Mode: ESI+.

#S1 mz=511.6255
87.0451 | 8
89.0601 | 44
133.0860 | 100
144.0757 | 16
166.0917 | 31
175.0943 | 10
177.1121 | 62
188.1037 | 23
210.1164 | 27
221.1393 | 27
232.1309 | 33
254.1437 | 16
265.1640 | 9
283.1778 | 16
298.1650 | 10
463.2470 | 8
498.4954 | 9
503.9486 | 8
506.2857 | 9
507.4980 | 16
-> Fragments with one fitting formula: 89.0601 C4H9O2+, 87.0451 C4H7O2+. Often a marker: 89.0601 (polyethylene glycol unit); isomers are possible. RT = 3.8 min

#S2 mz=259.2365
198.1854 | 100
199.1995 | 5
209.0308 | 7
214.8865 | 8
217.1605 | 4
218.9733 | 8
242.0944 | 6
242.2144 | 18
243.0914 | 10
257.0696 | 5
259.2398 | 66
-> C14H31N2O2+; most likely C14H30N2O2 as [M+H]+. No structure assigned. This scan alone may not settle the call. RT = 3.9 min.
Fragment ions: 259.2398 C14H31N2O2+ precursor; 242.2144 C14H28NO2+ (loss of NH3); 198.1854 C12H24NO+ (loss of C2H7NO)
Possible structures for C14H30N2O2 [M+H]+ (probability): N-[2-(2-hydroxyethylamino)ethyl]decanamide, CCCCCCCCCC(=O)NCCNCCO 0.34; other 0.66

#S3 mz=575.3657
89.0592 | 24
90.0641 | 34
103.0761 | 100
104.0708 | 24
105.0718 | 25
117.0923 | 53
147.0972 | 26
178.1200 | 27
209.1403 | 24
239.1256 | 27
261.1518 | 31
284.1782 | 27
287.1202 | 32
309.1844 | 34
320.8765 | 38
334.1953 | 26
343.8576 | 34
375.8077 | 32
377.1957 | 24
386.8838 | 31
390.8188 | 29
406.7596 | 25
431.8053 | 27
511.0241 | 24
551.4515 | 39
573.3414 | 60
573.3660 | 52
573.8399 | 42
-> Fragments with one fitting formula: 104.0708 C4H10NO2+, 89.0592 C4H9O2+. Often a marker: 89.0592 (polyethylene glycol unit); isomers are possible. RT = 4.2 min

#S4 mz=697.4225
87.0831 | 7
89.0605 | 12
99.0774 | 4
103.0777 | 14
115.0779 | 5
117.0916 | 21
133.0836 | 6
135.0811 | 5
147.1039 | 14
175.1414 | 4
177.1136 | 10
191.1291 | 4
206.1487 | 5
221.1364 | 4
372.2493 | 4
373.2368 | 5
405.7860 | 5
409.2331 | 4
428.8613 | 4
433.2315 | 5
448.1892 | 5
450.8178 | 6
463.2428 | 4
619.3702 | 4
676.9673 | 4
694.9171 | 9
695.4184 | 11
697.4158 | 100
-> Mass differences fit C6H6 to 619.3702. Fragments with one fitting formula: 89.0605 C4H9O2+. Often a marker: 89.0605 (polyethylene glycol unit); isomers are possible. RT = 4.8 min

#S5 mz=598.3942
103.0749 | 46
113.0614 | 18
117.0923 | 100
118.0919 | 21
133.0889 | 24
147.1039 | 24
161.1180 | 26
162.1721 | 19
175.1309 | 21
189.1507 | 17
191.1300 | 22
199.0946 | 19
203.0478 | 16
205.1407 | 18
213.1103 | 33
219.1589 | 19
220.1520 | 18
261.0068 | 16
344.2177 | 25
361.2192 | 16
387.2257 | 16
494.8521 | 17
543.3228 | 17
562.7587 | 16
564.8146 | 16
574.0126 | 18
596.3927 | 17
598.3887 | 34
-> Fragments with one fitting formula: 162.1721 C6H20N5+, 113.0614 C6H9O2+. RT = 5.7 min

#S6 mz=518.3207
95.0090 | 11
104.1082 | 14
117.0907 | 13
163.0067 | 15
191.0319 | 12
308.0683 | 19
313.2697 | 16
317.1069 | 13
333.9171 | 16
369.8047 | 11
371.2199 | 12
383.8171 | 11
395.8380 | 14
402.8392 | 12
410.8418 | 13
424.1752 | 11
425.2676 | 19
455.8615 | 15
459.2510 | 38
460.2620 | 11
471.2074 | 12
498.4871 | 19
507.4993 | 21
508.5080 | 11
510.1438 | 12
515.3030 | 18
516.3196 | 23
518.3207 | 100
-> Best ion formula, uncertain: C24H50NNaO7P+. This ion alone may not settle the call. RT = 5.9 min

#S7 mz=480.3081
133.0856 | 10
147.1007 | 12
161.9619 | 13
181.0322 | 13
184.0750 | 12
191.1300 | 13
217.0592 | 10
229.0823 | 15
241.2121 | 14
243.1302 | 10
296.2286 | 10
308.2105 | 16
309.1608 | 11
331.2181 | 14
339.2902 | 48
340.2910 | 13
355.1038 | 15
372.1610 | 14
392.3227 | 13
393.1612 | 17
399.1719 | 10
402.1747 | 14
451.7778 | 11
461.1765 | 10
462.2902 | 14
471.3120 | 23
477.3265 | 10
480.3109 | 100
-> Best ion formula, uncertain: C23H47NO7P+. RT = 6.0 min

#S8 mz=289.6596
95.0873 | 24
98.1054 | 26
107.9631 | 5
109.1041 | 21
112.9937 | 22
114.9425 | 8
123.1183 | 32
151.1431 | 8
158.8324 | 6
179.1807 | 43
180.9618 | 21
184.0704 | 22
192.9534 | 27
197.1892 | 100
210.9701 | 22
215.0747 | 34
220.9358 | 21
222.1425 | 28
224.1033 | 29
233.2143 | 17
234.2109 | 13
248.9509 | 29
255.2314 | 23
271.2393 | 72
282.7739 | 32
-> Unassigned. RT = 6.1 min

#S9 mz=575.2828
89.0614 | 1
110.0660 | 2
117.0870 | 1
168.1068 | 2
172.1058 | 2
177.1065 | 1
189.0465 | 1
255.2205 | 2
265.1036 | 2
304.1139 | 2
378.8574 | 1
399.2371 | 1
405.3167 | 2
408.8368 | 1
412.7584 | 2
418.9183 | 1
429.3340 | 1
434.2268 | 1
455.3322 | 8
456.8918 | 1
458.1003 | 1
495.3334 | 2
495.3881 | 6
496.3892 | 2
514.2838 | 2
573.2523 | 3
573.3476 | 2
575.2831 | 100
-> Fragments with one fitting formula: 89.0614 C4H9O2+. Often a marker: 89.0614 (polyethylene glycol unit); isomers are possible. RT = 6.3 min

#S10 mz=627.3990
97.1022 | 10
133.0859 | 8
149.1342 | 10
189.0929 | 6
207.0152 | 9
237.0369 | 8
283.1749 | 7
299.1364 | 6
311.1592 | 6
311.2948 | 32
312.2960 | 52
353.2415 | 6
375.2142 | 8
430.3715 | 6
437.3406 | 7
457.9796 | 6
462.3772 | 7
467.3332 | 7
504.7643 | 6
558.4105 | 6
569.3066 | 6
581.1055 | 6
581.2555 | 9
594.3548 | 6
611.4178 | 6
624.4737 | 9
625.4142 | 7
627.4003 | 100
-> Fragments with one fitting formula: 149.1342 C11H17+, 97.1022 C7H13+. RT = 7.9 min

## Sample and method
Organism or sample type: Homo sapiens
Instrument: maXis
Preparation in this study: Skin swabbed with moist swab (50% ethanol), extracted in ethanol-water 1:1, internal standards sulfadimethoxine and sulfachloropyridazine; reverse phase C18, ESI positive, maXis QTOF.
Method: C18 reverse phase, ESI positive, maXis
Material: facial skin swab
Extract: ethanol-water 1:1
Clinical group: healthy
Dataset: Shiseido skin samples
Accession: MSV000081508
